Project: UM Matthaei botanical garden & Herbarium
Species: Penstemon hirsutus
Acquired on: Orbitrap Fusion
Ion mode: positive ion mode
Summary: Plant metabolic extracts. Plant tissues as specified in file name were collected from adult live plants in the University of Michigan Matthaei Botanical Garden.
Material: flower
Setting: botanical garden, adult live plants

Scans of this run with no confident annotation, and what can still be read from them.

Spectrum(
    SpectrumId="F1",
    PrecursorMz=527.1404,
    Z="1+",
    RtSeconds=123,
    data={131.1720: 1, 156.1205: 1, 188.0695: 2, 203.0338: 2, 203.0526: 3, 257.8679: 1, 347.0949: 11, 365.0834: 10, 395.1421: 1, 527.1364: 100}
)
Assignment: Main product ions: 365.0834 C15H18NaO9+, 347.0949 C12H20NaO10+, 203.0526 C6H12NaO6+, 203.0338 C11H7O4+. C21H28NaO14+; most likely C21H28O14 as [M+Na]+. No structure assigned. Estimated probability 0.90.

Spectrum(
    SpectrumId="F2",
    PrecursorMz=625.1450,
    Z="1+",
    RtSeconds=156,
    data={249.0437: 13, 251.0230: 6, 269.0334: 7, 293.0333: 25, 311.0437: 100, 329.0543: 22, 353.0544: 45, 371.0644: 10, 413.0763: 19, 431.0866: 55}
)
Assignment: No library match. Tentative formulas, best first: C24H35O15P2+ (97% of fragment height); C29H31NaO12P+ (97% of fragment height).

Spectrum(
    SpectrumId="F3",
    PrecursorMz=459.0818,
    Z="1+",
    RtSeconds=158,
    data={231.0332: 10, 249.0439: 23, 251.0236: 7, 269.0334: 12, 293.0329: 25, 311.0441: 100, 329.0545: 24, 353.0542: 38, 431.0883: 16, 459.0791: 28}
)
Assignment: Reads as metal adduct ion. Estimated probability 0.81.

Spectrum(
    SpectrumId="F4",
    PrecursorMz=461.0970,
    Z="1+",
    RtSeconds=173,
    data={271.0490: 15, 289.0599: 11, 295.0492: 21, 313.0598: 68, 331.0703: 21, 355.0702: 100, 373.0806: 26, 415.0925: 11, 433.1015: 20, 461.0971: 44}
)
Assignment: Reads as metal adduct ion. Estimated probability 0.74.

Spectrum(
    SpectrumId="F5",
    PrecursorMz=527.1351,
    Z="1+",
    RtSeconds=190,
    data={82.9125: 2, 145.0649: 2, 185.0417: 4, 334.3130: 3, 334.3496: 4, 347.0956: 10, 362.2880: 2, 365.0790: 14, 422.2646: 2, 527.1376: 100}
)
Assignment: Tentative composition C21H28NaO14+. A better scan would help confirm this.

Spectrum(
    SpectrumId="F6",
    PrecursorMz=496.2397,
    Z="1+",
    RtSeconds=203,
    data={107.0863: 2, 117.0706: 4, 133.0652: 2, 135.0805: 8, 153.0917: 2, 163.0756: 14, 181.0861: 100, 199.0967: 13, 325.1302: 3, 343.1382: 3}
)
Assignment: Assigned ions: 199.0967 C10H15O4+, 181.0861 C10H13O3+, 163.0756 C10H11O2+, 135.0805 C9H11O+. C21H38NO12+; most likely C21H34O12 as [M+NH4]+. No structure assigned. Estimated probability 0.90.
Ranked candidates for C21H34O12 [M+NH4]+: CC(CO)CC(=O)OC1OC=C(COC2OC(CO)C(O)C(O)C2O)C2CC(O)C(CO)C12 (in silico), p=0.07; CC(C)C(O)C(=O)OC1OC=C(COC2OC(CO)C(O)C(O)C2O)C2CC(O)C(CO)C12 (in silico), p=0.03; something else, p=0.90

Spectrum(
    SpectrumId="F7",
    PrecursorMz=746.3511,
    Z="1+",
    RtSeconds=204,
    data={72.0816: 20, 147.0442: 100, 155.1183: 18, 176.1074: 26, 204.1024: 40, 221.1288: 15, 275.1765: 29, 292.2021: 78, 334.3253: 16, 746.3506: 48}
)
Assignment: Fragments: 292.2021 C16H26N3O2+, 147.0442 C9H7O2+. C37H52N3O13+; most likely C37H51N3O13 as [M+H]+. No structure assigned. Estimated probability 0.83.

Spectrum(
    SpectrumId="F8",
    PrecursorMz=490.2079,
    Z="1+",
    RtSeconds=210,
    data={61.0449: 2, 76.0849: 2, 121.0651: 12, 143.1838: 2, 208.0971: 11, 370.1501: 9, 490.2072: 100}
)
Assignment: C25H32NO9+; most likely C25H31NO9 as [M+H]+. No structure assigned. A better scan would help confirm this. Estimated probability 0.75.
